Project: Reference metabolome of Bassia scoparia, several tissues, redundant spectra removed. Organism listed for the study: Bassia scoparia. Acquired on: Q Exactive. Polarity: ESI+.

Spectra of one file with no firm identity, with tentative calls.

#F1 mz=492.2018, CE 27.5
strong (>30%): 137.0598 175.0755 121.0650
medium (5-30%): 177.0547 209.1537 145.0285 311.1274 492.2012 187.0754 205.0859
Ion formula probably C28H30NO7+.
Annotated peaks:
- m/z 121.0650 C8H9O+
- m/z 137.0598 C8H9O2+
- m/z 145.0285 C9H5O2+
- m/z 175.0755 C11H11O2+
- m/z 177.0547 C10H9O3+
- m/z 187.0754 C12H11O2+
- m/z 205.0859 C12H13O3+
- m/z 209.1537 C13H21O2+
- m/z 311.1274 C19H19O4+
- m/z 492.2012 C28H30NO7+ precursor

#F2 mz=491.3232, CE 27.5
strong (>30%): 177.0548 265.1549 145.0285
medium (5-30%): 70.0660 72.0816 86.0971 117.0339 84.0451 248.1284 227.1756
Low-mass fragments fit 86.0971 C5H12N+, 84.0451 C4H6NO+. Candidate ion formulas, none certain: C26H43N4O5+, score 0.19. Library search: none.

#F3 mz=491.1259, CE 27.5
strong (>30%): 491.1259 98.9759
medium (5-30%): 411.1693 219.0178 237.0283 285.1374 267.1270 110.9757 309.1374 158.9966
Precursor loses SO3 to 411.1693. No formula scored well. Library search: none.

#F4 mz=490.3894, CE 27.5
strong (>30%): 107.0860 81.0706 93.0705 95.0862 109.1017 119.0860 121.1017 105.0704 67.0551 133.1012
C30H52NO4+; most likely C30H48O4 as [M+NH4]+. No structure assigned.
Annotated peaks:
- m/z 67.0551 C5H7+
- m/z 81.0706 C6H9+
- m/z 93.0705 C7H9+
- m/z 95.0862 C7H11+
- m/z 105.0704 C8H9+
- m/z 107.0860 C8H11+
- m/z 109.1017 C8H13+
- m/z 119.0860 C9H11+
- m/z 121.1017 C9H13+
- m/z 133.1012 C10H13+

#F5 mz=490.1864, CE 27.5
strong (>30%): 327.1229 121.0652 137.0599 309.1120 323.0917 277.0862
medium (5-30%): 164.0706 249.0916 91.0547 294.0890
Ion formula probably C28H28NO7+.
Annotated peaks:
- m/z 91.0547 C7H7+
- m/z 121.0652 C8H9O+
- m/z 137.0599 C8H9O2+
- m/z 164.0706 C9H10NO2+
- m/z 249.0916 C17H13O2+
- m/z 277.0862 C18H13O3+
- m/z 294.0890 C18H14O4+•
- m/z 309.1120 C19H17O4+
- m/z 323.0917 C19H15O5+
- m/z 327.1229 C19H19O5+

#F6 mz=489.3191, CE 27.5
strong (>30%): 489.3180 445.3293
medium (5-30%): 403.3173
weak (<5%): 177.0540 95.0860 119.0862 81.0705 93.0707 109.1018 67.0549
Ion formula probably C27H46NaO6+.
Annotated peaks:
- m/z 67.0549 C5H7+
- m/z 81.0705 C6H9+
- m/z 93.0707 C7H9+
- m/z 95.0860 C7H11+
- m/z 109.1018 C8H13+
- m/z 119.0862 C9H11+
- m/z 177.0540 C10H9O3+
- m/z 445.3293 C26H46NaO4+ (loss of CO2)
- m/z 489.3180 C27H46NaO6+ precursor

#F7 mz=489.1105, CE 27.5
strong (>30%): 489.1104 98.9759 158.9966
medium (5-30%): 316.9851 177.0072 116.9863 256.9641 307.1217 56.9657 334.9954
No formula scored well. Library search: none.

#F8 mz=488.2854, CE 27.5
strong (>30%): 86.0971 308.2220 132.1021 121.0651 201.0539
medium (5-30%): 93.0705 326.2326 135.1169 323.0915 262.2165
C24H42NO9+; most likely C24H41NO9 as [M+H]+. No structure assigned. Likely class: Carboxylic acids and derivatives.
Annotated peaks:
- m/z 86.0971 C5H12N+
- m/z 93.0705 C7H9+
- m/z 121.0651 C8H9O+
- m/z 132.1021 C6H14NO2+
- m/z 135.1169 C10H15+
- m/z 262.2165 C17H28NO+
- m/z 308.2220 C18H30NO3+
- m/z 326.2326 C18H32NO4+

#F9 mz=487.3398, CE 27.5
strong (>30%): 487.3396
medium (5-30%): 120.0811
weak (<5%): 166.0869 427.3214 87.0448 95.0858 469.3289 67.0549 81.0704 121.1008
Precursor loses H2O to 469.3289. Low-mass fragments fit 166.0869 C9H12NO2+, 120.0811 C8H10N+, 95.0858 C7H11+, 81.0704 C6H9+, 67.0549 C5H7+. No formula scored well. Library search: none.

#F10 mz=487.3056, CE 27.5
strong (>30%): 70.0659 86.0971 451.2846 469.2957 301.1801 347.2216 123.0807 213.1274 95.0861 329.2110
Precursor loses H2O to 469.2957, 2 H2O to 451.2846. Low-mass fragments fit 123.0807 C8H11O+, 95.0861 C7H11+, 86.0971 C5H12N+. No formula scored well. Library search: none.

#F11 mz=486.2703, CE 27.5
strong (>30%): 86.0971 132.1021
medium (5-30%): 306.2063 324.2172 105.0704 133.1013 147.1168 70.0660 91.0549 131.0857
C24H40NO9+; most likely C24H39NO9 as [M+H]+. No structure assigned.
Possible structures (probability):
- CCC=CCC1C(=O)CCC1CC(=O)NC(C(=O)OC1OC(CO)C(O)C(O)C1O)C(C)CC as [M+H]+ (in silico), p=0.05
- CCC(C)C(NC(=O)CC1CCC(O)C1CC=CCCOC1OC(CO)C(O)C(O)C1O)C(=O)O as [M+H-H2O]+, p=0.05
- other, p=0.90
Annotated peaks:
- m/z 70.0660 C4H8N+
- m/z 86.0971 C5H12N+
- m/z 91.0549 C7H7+
- m/z 105.0704 C8H9+
- m/z 131.0857 C10H11+
- m/z 132.1021 C6H14NO2+
- m/z 133.1013 C10H13+
- m/z 147.1168 C11H15+
- m/z 306.2063 C18H28NO3+
- m/z 324.2172 C18H30NO4+

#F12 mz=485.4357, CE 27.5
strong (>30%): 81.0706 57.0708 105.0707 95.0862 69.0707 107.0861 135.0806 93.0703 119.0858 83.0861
Ion formula probably C33H57O2+.
Annotated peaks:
- m/z 57.0708 C4H9+
- m/z 69.0707 C5H9+
- m/z 81.0706 C6H9+
- m/z 83.0861 C6H11+
- m/z 93.0703 C7H9+
- m/z 95.0862 C7H11+
- m/z 105.0707 C8H9+
- m/z 107.0861 C8H11+
- m/z 119.0858 C9H11+
- m/z 135.0806 C9H11O+

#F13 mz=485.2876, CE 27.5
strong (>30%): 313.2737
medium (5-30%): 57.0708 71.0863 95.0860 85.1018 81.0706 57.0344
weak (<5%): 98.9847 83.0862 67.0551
A weak lead: LPG 16:0, C22H45O9P, [M+H]+.
Annotated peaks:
- m/z 57.0344 C3H5O+
- m/z 57.0708 C4H9+
- m/z 67.0551 C5H7+
- m/z 71.0863 C5H11+
- m/z 81.0706 C6H9+
- m/z 83.0862 C6H11+
- m/z 85.1018 C6H13+
- m/z 95.0860 C7H11+
- m/z 98.9847 H4O4P+
- m/z 313.2737 C19H37O3+

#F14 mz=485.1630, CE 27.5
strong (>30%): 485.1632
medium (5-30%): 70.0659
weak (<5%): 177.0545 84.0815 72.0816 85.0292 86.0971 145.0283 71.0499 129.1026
Low-mass fragments fit 129.1026 C6H13N2O+, 86.0971 C5H12N+. No formula scored well. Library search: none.

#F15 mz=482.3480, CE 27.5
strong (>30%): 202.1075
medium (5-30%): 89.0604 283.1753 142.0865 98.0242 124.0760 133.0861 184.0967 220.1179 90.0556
C27H48NO6+; most likely C27H47NO6 as [M+H]+. No structure assigned.
Annotated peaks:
- m/z 90.0556 C3H8NO2+
- m/z 98.0242 C4H4NO2+
- m/z 124.0760 C7H10NO+
- m/z 142.0865 C7H12NO2+
- m/z 184.0967 C9H14NO3+
- m/z 202.1075 C9H16NO4+
- m/z 220.1179 C9H18NO5+

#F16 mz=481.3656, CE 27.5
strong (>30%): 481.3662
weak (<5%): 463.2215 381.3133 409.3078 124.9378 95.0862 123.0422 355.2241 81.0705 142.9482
Low-mass fragments fit 95.0862 C7H11+, 81.0705 C6H9+. No formula scored well. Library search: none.

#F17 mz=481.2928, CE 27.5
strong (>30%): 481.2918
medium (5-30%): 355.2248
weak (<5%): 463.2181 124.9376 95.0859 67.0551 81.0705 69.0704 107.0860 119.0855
C28H42NaO5+; most likely C28H42O5 as [M+Na]+. No structure assigned.
Annotated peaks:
- m/z 67.0551 C5H7+
- m/z 69.0704 C5H9+
- m/z 81.0705 C6H9+
- m/z 95.0859 C7H11+
- m/z 107.0860 C8H11+
- m/z 119.0855 C9H11+
- m/z 355.2248 C21H32NaO3+
- m/z 481.2918 C28H42NaO5+ precursor

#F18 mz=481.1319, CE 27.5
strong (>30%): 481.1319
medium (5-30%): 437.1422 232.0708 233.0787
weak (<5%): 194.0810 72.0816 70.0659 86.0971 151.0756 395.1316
Precursor loses CO2 to 437.1422, C3H2O3 to 395.1316. Low-mass fragments fit 86.0971 C5H12N+. No formula scored well. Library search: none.

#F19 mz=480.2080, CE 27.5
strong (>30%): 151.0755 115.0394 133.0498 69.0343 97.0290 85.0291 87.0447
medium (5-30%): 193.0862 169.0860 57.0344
[M+NH4]+ of C20H30O12; a weak lead is COc1cc(CCOC2OC(COC3OCC(O)(CO)C3O)C(O)C(O)C2O)ccc1O or something close to it.
Possible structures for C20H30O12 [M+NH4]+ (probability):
- COc1cc(CCOC2OC(COC3OCC(O)(CO)C3O)C(O)C(O)C2O)ccc1O, p=0.14
- COc1cc(CCO)ccc1OC1OC(COC2OCC(O)(CO)C2O)C(O)C(O)C1O, p=0.05
- other, p=0.81
Annotated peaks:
- m/z 57.0344 C3H5O+
- m/z 69.0343 C4H5O+
- m/z 85.0291 C4H5O2+
- m/z 87.0447 C4H7O2+
- m/z 97.0290 C5H5O2+
- m/z 115.0394 C5H7O3+
- m/z 133.0498 C5H9O4+
- m/z 151.0755 C9H11O2+
- m/z 169.0860 C9H13O3+
- m/z 193.0862 C11H13O3+

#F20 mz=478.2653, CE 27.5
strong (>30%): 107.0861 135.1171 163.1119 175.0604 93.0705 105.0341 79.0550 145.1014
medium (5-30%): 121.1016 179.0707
Candidate ion formulas, none certain: C22H40NO10+, score 0.76. Assuming C22H40NO10+: fragment formulas: 179.0707 C10H11O3+, 175.0604 C7H11O5+, 163.1119 C11H15O+, 145.1014 C11H13+, 135.1171 C10H15+, 121.1016 C9H13+, 107.0861 C8H11+, 105.0341 C7H5O+, 93.0705 C7H9+, 79.0550 C6H7+. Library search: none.

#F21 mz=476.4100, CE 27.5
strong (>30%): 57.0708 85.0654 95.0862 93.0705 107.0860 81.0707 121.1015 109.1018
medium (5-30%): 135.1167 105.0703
C30H54NO3+; most likely C30H50O3 as [M+NH4]+. No structure assigned.
Annotated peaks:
- m/z 57.0708 C4H9+
- m/z 81.0707 C6H9+
- m/z 85.0654 C5H9O+
- m/z 93.0705 C7H9+
- m/z 95.0862 C7H11+
- m/z 105.0703 C8H9+
- m/z 107.0860 C8H11+
- m/z 109.1018 C8H13+
- m/z 121.1015 C9H13+
- m/z 135.1167 C10H15+

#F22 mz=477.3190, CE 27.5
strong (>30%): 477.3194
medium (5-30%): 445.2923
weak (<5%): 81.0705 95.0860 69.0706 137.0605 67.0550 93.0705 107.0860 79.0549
Ion formula probably C26H46NaO6+.
Annotated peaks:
- m/z 67.0550 C5H7+
- m/z 69.0706 C5H9+
- m/z 79.0549 C6H7+
- m/z 81.0705 C6H9+
- m/z 93.0705 C7H9+
- m/z 95.0860 C7H11+
- m/z 107.0860 C8H11+
- m/z 137.0605 C8H9O2+
- m/z 445.2923 C25H42NaO5+ (loss of CH4O)
- m/z 477.3194 C26H46NaO6+ precursor

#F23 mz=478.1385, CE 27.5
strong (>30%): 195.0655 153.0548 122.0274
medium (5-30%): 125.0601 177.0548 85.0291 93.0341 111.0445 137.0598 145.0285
Candidate ion formulas, none certain: C19H28NO11S+, score 0.80. Assuming C19H28NO11S+: fragments: 195.0655 C10H11O4+, 177.0548 C10H9O3+, 153.0548 C8H9O3+, 145.0285 C9H5O2+, 137.0598 C8H9O2+, 125.0601 C7H9O2+, 111.0445 C6H7O2+, 93.0341 C6H5O+, 85.0291 C4H5O2+. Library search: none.

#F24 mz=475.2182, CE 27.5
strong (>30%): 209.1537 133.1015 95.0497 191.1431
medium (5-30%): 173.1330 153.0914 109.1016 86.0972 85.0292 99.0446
Low-mass fragments fit 173.1330 C13H17+, 153.0914 C9H13O2+, 133.1015 C10H13+, 109.1016 C8H13+, 99.0446 C5H7O2+, 95.0497 C6H7O+. No formula scored well. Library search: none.

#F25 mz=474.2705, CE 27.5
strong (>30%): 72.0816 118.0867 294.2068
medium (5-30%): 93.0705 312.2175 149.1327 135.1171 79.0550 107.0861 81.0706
Ion formula probably C23H40NO9+.
Annotated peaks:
- m/z 72.0816 C4H10N+
- m/z 79.0550 C6H7+
- m/z 81.0706 C6H9+
- m/z 93.0705 C7H9+
- m/z 107.0861 C8H11+
- m/z 118.0867 C5H12NO2+
- m/z 135.1171 C10H15+
- m/z 149.1327 C11H17+
- m/z 294.2068 C17H28NO3+
- m/z 312.2175 C17H30NO4+

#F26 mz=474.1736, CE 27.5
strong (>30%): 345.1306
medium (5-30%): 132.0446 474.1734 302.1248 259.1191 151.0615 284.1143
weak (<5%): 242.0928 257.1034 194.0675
[M+H]+ of C20H23N7O7, probably Folinic acid, Nc1nc(=O)c2c([nH]1)NCC(CNc1ccc(C(=O)NC(CCC(=O)O)C(=O)O)cc1)N2C=O.
Possible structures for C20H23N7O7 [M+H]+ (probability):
- Folinic acid, Nc1nc(=O)c2c([nH]1)NCC(CNc1ccc(C(=O)NC(CCC(=O)O)C(=O)O)cc1)N2C=O, p=0.71
- other, p=0.29
Annotated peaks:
- m/z 132.0446 C8H6NO+
- m/z 151.0615 C6H7N4O+
- m/z 194.0675 C7H8N5O2+ (*C1CNc2[nH]c(N)nc(=O)c2N1C=O)
- m/z 242.0928 C13H12N3O2+
- m/z 345.1306 C15H17N6O4+
- m/z 474.1734 C20H24N7O7+ precursor

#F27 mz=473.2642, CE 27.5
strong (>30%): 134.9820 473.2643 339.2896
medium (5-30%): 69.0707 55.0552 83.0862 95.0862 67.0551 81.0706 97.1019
[M+Na]+ of C22H43O7P; a weak lead is CCCCCCCCC=CCCCCCCCC(=O)OCC(O)COP(=O)(O)OC or something close to it. Likely class: Glycerophospholipids.
Possible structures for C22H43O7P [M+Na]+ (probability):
- CCCCCCCCC=CCCCCCCCC(=O)OCC(O)COP(=O)(O)OC, p=0.36
- CCCCCCCCC=CCCCCCCCC(=O)OC(CO)COP(=O)(O)OC, p=0.16
- other, p=0.48
Annotated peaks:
- m/z 55.0552 C4H7+
- m/z 67.0551 C5H7+
- m/z 69.0707 C5H9+
- m/z 81.0706 C6H9+
- m/z 83.0862 C6H11+
- m/z 95.0862 C7H11+
- m/z 97.1019 C7H13+
- m/z 134.9820 CH5NaO4P+
- m/z 339.2896 C21H39O3+
- m/z 473.2643 C22H43NaO7P+ precursor

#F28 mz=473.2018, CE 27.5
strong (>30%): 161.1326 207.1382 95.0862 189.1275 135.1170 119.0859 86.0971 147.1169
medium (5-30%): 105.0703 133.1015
Low-mass fragments fit 161.1326 C12H17+, 147.1169 C11H15+, 135.1170 C10H15+, 133.1015 C10H13+, 119.0859 C9H11+, 105.0703 C8H9+, 95.0862 C7H11+, 86.0971 C5H12N+. No formula scored well. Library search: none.

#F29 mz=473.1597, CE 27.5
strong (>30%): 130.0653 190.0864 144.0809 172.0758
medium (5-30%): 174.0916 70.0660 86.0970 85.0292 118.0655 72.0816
Low-mass fragments fit 144.0809 C10H10N+, 130.0653 C9H8N+, 118.0655 C8H8N+, 86.0970 C5H12N+. No formula scored well. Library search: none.

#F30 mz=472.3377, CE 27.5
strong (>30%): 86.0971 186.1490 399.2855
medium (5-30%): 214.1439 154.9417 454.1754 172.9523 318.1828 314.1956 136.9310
Ion formula probably C24H46N3O6+.
Annotated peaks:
- m/z 86.0971 C5H12N+
- m/z 186.1490 C10H20NO2+
- m/z 214.1439 C11H20NO3+
- m/z 399.2855 C21H39N2O5+ (loss of C3H7NO)

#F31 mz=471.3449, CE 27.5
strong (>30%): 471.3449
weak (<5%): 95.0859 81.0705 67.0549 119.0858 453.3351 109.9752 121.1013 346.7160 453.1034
Ion formula probably C28H48NaO4+.
Annotated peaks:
- m/z 67.0549 C5H7+
- m/z 81.0705 C6H9+
- m/z 95.0859 C7H11+
- m/z 119.0858 C9H11+
- m/z 121.1013 C9H13+
- m/z 453.3351 C28H46NaO3+ (loss of H2O)
- m/z 471.3449 C28H48NaO4+ precursor

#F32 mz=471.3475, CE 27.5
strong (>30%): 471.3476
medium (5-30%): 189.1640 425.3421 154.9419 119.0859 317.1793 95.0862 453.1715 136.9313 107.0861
[M+H]+ of C30H46O4; best candidate, uncertain: enoxolone, CC1(C(=O)O)CCC2(C)CCC3(C)C(=CC(=O)C4C5(C)CCC(O)C(C)(C)C5CCC43C)C2C1.
Possible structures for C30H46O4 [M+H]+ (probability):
- enoxolone, CC1(C(=O)O)CCC2(C)CCC3(C)C(=CC(=O)C4C5(C)CCC(O)C(C)(C)C5CCC43C)C2C1, p=0.66
- CC1(C(=O)O)CCC2(C)CCC3(C)C(C(=O)C=C4C5(C)CCC(O)C(C)(C)C5CCC43C)C2C1, p=0.10
- Obtusilin, CC1CCC2(C(=O)O)CCC3(C)C(=CC(=O)C4C5(C)CCC(O)C(C)(C)C5CCC43C)C2C1C, p=0.07
- CC1(C)CCC2(C(=O)O)CCC3(C)C(=CC(=O)C4C5(C)CCC(O)C(C)(C)C5CCC43C)C2C1, p=0.04
- CC1(OC=O)CCC2(C)CCC3(C)C(=CC(=O)C4C5(C)CCC(O)C(C)(C)C5CCC43C)C2C1, p=0.04
- other, p=0.09
Annotated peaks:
- m/z 95.0862 C7H11+
- m/z 107.0861 C8H11+
- m/z 119.0859 C9H11+
- m/z 189.1640 C14H21+
- m/z 425.3421 C29H45O2+ (loss of CH2O2)
- m/z 471.3476 C30H47O4+ precursor

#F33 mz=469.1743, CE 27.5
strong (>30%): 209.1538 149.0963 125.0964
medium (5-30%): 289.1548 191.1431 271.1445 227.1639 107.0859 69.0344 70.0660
Low-mass fragments fit 149.0963 C10H13O+, 125.0964 C8H13O+, 107.0859 C8H11+. No formula scored well. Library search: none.

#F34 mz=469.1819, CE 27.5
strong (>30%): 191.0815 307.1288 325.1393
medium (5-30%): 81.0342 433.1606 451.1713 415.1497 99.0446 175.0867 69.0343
Ion formula probably C21H29N2O10+.
Annotated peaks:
- m/z 69.0343 C4H5O+
- m/z 81.0342 C5H5O+
- m/z 99.0446 C5H7O2+
- m/z 175.0867 C10H11N2O+
- m/z 191.0815 C10H11N2O2+
- m/z 307.1288 C15H19N2O5+
- m/z 325.1393 C15H21N2O6+
- m/z 415.1497 C21H23N2O7+ (loss of 3 H2O)
- m/z 433.1606 C21H25N2O8+ (loss of 2 H2O)
- m/z 451.1713 C21H27N2O9+ (loss of H2O)
